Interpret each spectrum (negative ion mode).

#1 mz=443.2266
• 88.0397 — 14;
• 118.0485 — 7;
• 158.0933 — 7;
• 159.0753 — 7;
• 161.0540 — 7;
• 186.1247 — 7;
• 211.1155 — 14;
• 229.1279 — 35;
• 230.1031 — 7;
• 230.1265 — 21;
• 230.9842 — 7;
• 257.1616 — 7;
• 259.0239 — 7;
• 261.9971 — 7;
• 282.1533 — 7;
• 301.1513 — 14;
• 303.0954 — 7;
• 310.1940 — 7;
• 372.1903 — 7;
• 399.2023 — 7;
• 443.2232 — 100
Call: Fragment formulas: 301.1513 C12H21N4O5-, 158.0933 C6H12N3O2-, 88.0397 C3H6NO2-. Best ion formula, uncertain: C18H31N6O7-. (p = 0.81). tR 5.9 min.

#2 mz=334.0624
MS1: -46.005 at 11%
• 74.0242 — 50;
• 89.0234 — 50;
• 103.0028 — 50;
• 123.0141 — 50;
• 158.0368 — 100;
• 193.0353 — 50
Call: Best ion formula, uncertain: C9H18O11P-. What was isolated is the M+1 isotope of that ion. tR 5.9 min.

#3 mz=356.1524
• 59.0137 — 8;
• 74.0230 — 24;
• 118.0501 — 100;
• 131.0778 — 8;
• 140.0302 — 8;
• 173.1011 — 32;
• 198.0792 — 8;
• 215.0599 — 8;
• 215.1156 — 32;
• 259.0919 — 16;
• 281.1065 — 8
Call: Low-mass fragments fit 118.0501 C4H8NO3-, 59.0137 C2H3O2-. The spectrum may be mixed. tR 5.9 min.

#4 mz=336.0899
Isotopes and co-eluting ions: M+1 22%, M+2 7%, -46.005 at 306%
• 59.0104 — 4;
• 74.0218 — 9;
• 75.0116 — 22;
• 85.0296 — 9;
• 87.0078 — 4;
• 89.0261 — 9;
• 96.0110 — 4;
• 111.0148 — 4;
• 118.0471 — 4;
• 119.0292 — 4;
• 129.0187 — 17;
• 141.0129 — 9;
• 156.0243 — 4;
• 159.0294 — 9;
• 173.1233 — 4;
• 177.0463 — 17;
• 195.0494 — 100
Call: Best ion formula, uncertain: C10H17F3NO8-. Another ion of the same compound would help confirm this. (p = 0.71). tR 5.9 min.

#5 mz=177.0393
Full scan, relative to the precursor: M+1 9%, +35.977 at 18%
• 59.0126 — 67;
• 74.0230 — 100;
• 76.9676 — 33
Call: Best ion formula, uncertain: C6H9O6-. This scan alone may not settle the call. Some main peaks are unassigned, so the spectrum may be mixed. tR 6.0 min.

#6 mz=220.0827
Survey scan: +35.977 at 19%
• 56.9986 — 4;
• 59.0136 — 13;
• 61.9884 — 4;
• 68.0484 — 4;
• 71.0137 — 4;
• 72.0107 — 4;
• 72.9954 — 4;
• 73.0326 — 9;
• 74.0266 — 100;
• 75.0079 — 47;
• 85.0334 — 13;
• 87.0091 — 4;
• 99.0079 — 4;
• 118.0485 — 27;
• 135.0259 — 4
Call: Fragments: 99.0079 C4H3O3-, 87.0091 C3H3O3-, 75.0079 C2H3O3-, 71.0137 C3H3O2-, 59.0136 C2H3O2-, 56.9986 C2HO2-. C8H14NO6-; most likely C8H15NO6 as [M-H]-. No structure assigned. Some main peaks are unassigned, so the spectrum may be mixed. tR 6.0 min.

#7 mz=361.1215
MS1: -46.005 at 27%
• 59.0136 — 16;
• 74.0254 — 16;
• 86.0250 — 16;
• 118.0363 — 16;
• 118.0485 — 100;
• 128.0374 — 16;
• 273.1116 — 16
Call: Fragments: 273.1116 C16H17O4-, 86.0250 C3H4NO2-, 74.0254 C2H4NO2-, 59.0136 C2H3O2-. Best ion formula, uncertain: C18H21N2O4S-. Some main peaks are unassigned, so the spectrum may be mixed. tR 6.0 min.

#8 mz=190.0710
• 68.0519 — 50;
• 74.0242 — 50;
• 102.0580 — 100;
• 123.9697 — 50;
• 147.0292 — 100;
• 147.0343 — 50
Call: Best ion formula, uncertain: C7H12NO5-. This scan alone may not settle the call. The spectrum may be mixed. tR 6.0 min.

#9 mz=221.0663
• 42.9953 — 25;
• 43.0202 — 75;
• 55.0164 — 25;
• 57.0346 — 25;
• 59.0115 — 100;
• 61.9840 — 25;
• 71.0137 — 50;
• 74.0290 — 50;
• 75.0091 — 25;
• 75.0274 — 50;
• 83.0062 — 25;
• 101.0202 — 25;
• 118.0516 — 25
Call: Fragments: 71.0137 C3H3O2-, 57.0346 C3H5O-. C8H13O7-; most likely C8H14O7 as [M-H]-. No structure assigned. Some main peaks are unassigned, so the spectrum may be mixed. tR 6.0 min.

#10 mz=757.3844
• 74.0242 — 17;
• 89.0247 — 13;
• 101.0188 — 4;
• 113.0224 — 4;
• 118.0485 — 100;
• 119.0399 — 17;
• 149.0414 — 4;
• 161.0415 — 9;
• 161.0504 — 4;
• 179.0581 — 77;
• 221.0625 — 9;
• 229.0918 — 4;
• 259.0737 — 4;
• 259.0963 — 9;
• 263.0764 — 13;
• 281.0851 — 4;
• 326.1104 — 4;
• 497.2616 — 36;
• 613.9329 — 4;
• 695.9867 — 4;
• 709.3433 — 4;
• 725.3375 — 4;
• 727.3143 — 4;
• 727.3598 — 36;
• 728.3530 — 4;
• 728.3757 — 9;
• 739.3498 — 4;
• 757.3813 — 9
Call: Low-mass fragments fit 89.0247 C3H5O3-, 74.0242 C2H4NO2-. tR 6.0 min.

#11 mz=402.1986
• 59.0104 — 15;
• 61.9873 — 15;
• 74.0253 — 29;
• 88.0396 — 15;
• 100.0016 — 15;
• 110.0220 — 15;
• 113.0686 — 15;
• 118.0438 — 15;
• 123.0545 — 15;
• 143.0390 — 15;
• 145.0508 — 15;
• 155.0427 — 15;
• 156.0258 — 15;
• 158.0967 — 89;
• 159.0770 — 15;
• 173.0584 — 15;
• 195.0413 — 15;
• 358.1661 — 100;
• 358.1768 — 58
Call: Low-mass fragments fit 158.0967 C11H12N-, 88.0396 C3H6NO2-, 74.0253 C2H4NO2-. tR 6.0 min.

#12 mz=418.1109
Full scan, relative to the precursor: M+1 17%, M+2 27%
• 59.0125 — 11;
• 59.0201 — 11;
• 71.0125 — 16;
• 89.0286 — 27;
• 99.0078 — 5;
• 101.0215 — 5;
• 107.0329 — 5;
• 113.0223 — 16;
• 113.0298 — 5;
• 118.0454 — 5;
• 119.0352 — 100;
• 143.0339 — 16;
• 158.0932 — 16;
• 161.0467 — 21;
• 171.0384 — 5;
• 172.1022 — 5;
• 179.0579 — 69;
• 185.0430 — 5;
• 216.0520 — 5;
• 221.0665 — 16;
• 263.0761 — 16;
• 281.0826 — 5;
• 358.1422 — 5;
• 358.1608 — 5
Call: [M+Cl]- of C14H25NO11; probably Gal.beta.1-4GlcNAc, CC(=O)NC1C(O)OC(CO)C(OC2OC(CO)C(O)C(O)C2O)C1O or a near isomer. This scan alone may not settle the call. (p = 0.82). tR 6.0 min.
Candidates for C14H25NO11 [M+Cl]-, with the chance of each: Glycan Lacto-N-biose, CC(=O)NC1C(O)OC(CO)C(O)C1OC1OC(CO)C(O)C(O)C1O 24%; Gal.beta.1-4GlcNAc, CC(=O)NC1C(O)OC(CO)C(OC2OC(CO)C(O)C(O)C2O)C1O 11%; beta-Galp-(1->6)-GlcNAcp, CC(=O)NC1C(O)OC(COC2OC(CO)C(O)C(O)C2O)C(O)C1O 6%; beta-GalNAc-(1->4)-Gal, CC(=O)NC1C(OC2C(CO)OC(O)C(O)C2O)OC(CO)C(O)C1O 6%; GlcNAcbeta1-3Galbeta, CC(=O)NC1C(OC2C(O)C(O)OC(CO)C2O)OC(CO)C(O)C1O 5%; none of these 48%

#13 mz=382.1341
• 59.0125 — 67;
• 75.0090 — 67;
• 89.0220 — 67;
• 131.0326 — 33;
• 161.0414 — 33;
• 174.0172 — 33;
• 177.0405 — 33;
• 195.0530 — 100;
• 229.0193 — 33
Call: Assigned ions: 229.0193 C5H9O10-, 177.0405 C6H9O6-, 75.0090 C2H3O3-. Tentatively Gal.beta.1-4GlcNAc, CC(=O)NC1C(O)OC(CO)C(OC2OC(CO)C(O)C(O)C2O)C1O or a related isomer (C14H25NO11, [M-H]-). (p = 0.53) The spectrum may be mixed. tR 6.0 min.
Candidates for C14H25NO11 [M-H]-, with the chance of each: Gal.beta.1-4GlcNAc, CC(=O)NC1C(O)OC(CO)C(OC2OC(CO)C(O)C(O)C2O)C1O 53%; Glycan Lacto-N-biose, CC(=O)NC1C(O)OC(CO)C(O)C1OC1OC(CO)C(O)C(O)C1O 9%; none of these 38%

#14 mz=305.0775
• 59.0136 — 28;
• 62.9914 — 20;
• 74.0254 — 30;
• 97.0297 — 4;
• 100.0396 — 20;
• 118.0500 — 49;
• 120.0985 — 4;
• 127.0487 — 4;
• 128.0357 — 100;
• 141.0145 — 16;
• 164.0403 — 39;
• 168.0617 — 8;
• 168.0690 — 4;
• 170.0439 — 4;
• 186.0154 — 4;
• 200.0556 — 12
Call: Low-mass fragments fit 128.0357 C5H6NO3-, 118.0500 C4H8NO3-, 74.0254 C2H4NO2-. tR 6.0 min.

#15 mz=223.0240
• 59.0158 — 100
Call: Best ion formula, uncertain: C10H7O6-. This scan alone may not settle the call. Some main peaks are unassigned, so the spectrum may be mixed. The spectrum may be mixed. tR 6.0 min.

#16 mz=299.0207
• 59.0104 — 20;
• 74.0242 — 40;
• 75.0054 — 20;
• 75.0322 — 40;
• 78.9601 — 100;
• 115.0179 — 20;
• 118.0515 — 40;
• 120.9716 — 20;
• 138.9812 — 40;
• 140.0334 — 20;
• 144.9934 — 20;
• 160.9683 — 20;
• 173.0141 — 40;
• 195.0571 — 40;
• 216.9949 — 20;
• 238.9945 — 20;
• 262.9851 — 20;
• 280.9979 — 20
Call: Low-mass fragments fit 118.0515 C4H8NO3-, 74.0242 C2H4NO2-. The spectrum may be mixed. tR 6.0 min.

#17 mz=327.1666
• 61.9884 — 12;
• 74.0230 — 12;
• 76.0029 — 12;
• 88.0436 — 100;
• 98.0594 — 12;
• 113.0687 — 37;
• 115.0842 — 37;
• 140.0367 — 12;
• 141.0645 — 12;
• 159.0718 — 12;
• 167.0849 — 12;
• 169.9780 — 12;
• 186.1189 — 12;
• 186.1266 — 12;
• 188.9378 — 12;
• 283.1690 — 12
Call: Best ion formula, uncertain: C14H23N4O5-. tR 6.0 min.

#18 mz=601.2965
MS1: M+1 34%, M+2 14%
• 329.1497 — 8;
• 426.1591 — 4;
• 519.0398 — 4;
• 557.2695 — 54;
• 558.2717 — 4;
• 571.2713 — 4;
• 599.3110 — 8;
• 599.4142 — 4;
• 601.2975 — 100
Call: Formula candidates: C28H45N2O12-, score 0.12. tR 6.1 min.

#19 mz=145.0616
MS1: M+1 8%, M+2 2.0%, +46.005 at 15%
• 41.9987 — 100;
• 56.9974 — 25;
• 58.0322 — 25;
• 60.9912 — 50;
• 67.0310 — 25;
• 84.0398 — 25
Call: Assigned ions: 67.0310 C3H3N2-, 56.9974 C2HO2-, 41.9987 CNO-. Likely Glutamine, NC(=O)CCC(N)C(=O)O (C5H10N2O3, [M-H]-). Likely class: Carboxylic acids and derivatives. (p = 0.76). tR 6.1 min.
Candidates for C5H10N2O3 [M-H]-, with the chance of each: Glutamine, NC(=O)CCC(N)C(=O)O 76%; none of these 24%

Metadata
Source: Homo sapiens
MS platform: ABI Sciex 6600 TripleTOF
Preparation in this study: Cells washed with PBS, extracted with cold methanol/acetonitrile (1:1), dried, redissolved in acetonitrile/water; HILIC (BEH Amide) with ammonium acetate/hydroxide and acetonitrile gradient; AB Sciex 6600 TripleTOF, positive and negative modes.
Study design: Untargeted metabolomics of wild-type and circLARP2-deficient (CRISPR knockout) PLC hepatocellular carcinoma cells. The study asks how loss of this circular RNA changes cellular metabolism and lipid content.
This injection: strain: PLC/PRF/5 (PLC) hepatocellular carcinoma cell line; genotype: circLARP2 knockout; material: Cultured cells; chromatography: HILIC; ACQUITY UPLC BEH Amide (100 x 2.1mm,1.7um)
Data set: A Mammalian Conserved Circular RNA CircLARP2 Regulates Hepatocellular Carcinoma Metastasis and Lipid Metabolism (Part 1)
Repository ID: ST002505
